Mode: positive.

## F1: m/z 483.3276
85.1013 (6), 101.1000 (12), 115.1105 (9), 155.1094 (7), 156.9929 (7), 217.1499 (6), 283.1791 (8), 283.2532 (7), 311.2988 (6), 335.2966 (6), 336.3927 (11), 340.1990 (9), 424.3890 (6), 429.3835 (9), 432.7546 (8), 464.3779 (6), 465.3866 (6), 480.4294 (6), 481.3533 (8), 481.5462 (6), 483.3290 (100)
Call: Tentative composition C25H48NaO7+. Another ion of the same compound would help confirm this. Retention 8.0 min.

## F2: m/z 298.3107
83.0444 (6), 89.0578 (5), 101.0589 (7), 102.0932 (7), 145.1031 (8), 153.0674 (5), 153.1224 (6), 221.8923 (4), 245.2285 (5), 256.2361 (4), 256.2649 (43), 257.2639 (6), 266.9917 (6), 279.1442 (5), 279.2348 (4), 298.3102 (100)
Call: Composition C19H40NO+; not identified further. Retention 7.9 min.

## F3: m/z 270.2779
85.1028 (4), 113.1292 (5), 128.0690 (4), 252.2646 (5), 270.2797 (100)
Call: Composition C17H36NO+; not identified further. This scan alone may not settle the call. Retention 8.0 min.

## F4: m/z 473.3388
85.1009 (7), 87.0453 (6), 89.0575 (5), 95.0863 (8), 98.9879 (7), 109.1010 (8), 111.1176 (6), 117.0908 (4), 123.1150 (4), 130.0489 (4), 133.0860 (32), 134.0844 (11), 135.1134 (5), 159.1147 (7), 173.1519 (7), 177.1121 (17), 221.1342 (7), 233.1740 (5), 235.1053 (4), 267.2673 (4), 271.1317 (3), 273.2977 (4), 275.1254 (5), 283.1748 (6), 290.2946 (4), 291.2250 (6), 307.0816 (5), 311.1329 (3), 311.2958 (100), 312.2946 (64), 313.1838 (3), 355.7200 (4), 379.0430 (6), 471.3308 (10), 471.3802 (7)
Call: Tentative composition C28H45N2O4+. This scan alone may not settle the call. Retention 7.9 min.
Peak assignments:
- 85.1009 = C6H13+
- 95.0863 = C7H11+
- 109.1010 = C8H13+
- 111.1176 = C8H15+
- 134.0844 = C8H10N2+•
- 135.1134 = C5H15N2O2+
- 233.1740 = C12H25O4+
- 275.1254 = C16H19O4+ loss of C12H26N2
- 311.2958 = C20H39O2+ loss of C8H6N2O2

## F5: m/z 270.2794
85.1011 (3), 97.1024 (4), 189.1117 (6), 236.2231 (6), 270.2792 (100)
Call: Composition C17H36NO+; not identified further. Retention 8.1 min.

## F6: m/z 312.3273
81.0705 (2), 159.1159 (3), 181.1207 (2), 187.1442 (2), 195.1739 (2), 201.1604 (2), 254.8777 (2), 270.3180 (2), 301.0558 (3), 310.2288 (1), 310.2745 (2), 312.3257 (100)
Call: Tentative composition C20H42NO+. This scan alone may not settle the call. Retention 8.2 min.

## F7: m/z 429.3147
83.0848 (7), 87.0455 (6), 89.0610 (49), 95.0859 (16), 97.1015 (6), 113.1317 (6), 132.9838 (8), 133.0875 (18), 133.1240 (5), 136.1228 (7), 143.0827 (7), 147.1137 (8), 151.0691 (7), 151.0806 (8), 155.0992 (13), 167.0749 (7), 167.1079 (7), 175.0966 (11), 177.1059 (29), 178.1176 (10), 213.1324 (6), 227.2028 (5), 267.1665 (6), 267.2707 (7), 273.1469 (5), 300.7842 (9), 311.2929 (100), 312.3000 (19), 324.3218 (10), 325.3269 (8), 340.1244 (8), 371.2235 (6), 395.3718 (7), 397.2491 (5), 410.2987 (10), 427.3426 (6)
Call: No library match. No confident formula. Small ions: 113.1317 C8H17+, 97.1015 C7H13+, 95.0859 C7H11+, 83.0848 C6H11+. Retention 7.9 min.

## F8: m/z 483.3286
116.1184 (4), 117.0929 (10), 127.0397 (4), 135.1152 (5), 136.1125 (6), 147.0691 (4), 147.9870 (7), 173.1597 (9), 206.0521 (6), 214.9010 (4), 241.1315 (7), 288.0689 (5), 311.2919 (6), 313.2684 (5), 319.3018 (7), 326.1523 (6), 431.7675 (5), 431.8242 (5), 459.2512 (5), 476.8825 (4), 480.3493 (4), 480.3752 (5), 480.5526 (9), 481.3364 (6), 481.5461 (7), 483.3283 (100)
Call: Tentative composition C25H48NaO7+. Another ion of the same compound would help confirm this. Retention 7.9 min.

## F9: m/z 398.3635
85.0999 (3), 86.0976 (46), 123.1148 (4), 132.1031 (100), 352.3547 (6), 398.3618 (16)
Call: Composition C24H48NO3+; not identified further. This scan alone may not settle the call. Retention 8.0 min.

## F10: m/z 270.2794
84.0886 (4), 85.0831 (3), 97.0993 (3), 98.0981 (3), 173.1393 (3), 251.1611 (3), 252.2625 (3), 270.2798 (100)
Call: Tentative composition C17H36NO+. Retention 8.1 min.

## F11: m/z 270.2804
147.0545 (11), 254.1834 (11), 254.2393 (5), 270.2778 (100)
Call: Tentative composition C17H36NO+. This scan alone may not settle the call. Retention 8.0 min.

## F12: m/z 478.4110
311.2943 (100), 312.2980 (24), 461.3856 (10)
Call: Composition C26H56NO6+; not identified further. Some main peaks are unassigned, so the spectrum may be mixed. Retention 8.1 min.

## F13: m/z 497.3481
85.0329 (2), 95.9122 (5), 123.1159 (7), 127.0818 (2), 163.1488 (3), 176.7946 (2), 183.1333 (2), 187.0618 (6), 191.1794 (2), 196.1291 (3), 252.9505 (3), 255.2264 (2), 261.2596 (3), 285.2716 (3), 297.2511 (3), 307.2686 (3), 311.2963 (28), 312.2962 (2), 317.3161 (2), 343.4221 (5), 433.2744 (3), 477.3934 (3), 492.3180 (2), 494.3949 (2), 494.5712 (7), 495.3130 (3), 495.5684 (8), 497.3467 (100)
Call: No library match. No confident formula. Small ions: 163.1488 C12H19+, 123.1159 C9H15+. Retention 8.0 min.

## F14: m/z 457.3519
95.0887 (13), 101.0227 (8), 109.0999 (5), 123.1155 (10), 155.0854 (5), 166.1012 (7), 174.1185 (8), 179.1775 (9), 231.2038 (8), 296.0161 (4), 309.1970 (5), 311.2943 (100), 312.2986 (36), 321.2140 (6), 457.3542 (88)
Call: Tentative composition C26H49O6+. Retention 8.0 min.
Peak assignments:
- 101.0227 = C4H5O3+
- 109.0999 = C8H13+
- 123.1155 = C9H15+
- 155.0854 = C12H11+
- 311.2943 = C20H39O2+ loss of C6H10O4
- 457.3542 = C26H49O6+ (precursor)
Ranked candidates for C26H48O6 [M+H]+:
- 6-(2-octadecanoyloxyethoxy)-6-oxohexanoic acid, CCCCCCCCCCCCCCCCCC(=O)OCCOC(=O)CCCCC(=O)O 0.17
- 2,10-di(octanoyloxy)decanoic acid, CCCCCCCC(=O)OCCCCCCCCC(OC(=O)CCCCCCC)C(=O)O 0.05
- butyl 11,12-diacetyloxyoctadecanoate, CCCCCCC(OC(C)=O)C(CCCCCCCCCC(=O)OCCCC)OC(C)=O 0.04
- oscr#35, CC1OC(OCCCCCCCCCCCCCCCCCC=CC(=O)O)C(O)CC1O 0.03
- other 0.71

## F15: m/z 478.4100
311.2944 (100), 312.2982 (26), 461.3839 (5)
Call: Composition C26H56NO6+; not identified further. Some main peaks are unassigned, so the spectrum may be mixed. Retention 8.2 min.

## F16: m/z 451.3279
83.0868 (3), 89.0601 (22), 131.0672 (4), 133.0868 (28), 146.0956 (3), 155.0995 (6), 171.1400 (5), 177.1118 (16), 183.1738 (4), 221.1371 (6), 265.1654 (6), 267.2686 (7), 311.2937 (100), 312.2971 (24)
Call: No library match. Candidate ion formulas, none certain: C23H47O8+, score 0.23. Small ions: 89.0601 C4H9O2+. Commonly read as 89.0601 (polyethylene glycol unit), though other structures fit. Retention 7.9 min.

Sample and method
Source: Homo sapiens
Mass spectrometer: maXis
Study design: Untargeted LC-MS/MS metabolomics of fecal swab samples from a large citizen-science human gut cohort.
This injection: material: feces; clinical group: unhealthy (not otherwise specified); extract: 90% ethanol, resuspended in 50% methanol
Title: AmericanGut3K dataset
